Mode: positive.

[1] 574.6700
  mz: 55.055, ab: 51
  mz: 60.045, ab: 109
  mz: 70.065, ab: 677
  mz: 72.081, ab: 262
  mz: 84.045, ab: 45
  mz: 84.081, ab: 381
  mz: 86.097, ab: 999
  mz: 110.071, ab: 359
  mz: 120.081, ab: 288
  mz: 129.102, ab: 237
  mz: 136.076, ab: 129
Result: By mass alone: 136.076 C8H10NO+, 129.102 C6H13N2O+, 120.081 C8H10N+, 110.071 C5H8N3+, 86.097 C5H12N+, 84.081 C5H10N+, 72.081 C4H10N+, 70.065 C4H8N+, 60.045 C2H6NO+, 55.055 C4H7+. Commonly read as 120.081 (phenylalanine immonium), 110.071 (histidine immonium), 86.097 (leucine or isoleucine immonium), though other structures fit. No confident formula. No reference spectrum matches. tR 4.1 min.

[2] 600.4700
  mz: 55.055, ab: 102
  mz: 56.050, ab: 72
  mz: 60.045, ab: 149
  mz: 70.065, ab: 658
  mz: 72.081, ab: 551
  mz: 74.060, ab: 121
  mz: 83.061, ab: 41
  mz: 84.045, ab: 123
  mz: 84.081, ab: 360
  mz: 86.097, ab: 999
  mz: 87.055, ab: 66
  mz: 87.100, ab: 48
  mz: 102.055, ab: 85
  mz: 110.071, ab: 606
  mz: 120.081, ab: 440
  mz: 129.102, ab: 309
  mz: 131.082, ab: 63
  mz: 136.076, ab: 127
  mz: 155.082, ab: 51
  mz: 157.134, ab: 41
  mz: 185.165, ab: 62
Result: By mass alone: 155.082 C7H11N2O2+, 136.076 C8H10NO+, 131.082 C5H11N2O2+, 129.102 C6H13N2O+, 120.081 C8H10N+, 110.071 C5H8N3+, 102.055 C4H8NO2+, 87.055 C3H7N2O+, 86.097 C5H12N+, 84.081 C5H10N+, 84.045 C4H6NO+, 74.060 C3H8NO+, 72.081 C4H10N+, 70.065 C4H8N+, 60.045 C2H6NO+, 56.050 C3H6N+, 55.055 C4H7+. Commonly read as 120.081 (phenylalanine immonium), 110.071 (histidine immonium), 86.097 (leucine or isoleucine immonium), though other structures fit. No confident formula. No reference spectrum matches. tR 4.4 min.

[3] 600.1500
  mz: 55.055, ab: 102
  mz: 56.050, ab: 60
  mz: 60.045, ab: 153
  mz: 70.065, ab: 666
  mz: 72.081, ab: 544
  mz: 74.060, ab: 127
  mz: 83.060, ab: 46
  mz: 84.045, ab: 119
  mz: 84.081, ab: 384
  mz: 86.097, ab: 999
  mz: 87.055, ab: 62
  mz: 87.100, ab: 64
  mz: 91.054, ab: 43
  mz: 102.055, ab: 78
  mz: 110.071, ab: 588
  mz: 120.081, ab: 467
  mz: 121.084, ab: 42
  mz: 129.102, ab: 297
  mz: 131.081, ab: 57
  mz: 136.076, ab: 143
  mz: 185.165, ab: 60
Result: By mass alone: 136.076 C8H10NO+, 131.081 C5H11N2O2+, 129.102 C6H13N2O+, 120.081 C8H10N+, 110.071 C5H8N3+, 102.055 C4H8NO2+, 87.055 C3H7N2O+, 86.097 C5H12N+, 84.081 C5H10N+, 84.045 C4H6NO+, 74.060 C3H8NO+, 72.081 C4H10N+, 70.065 C4H8N+, 60.045 C2H6NO+, 56.050 C3H6N+, 55.055 C4H7+. Commonly read as 120.081 (phenylalanine immonium), 110.071 (histidine immonium), 86.097 (leucine or isoleucine immonium), though other structures fit. No confident formula. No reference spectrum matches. tR 4.4 min.

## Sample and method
Source: Mus musculus
Instrument: Q Exactive
Study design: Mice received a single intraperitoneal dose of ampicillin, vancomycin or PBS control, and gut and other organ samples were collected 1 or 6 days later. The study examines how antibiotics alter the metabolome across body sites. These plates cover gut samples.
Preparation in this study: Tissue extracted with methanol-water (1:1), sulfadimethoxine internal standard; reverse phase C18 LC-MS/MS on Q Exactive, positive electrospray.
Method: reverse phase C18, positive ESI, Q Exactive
Extract: methanol-water (1:1)
Dataset: ABX 3D Mouse Plates 1-16
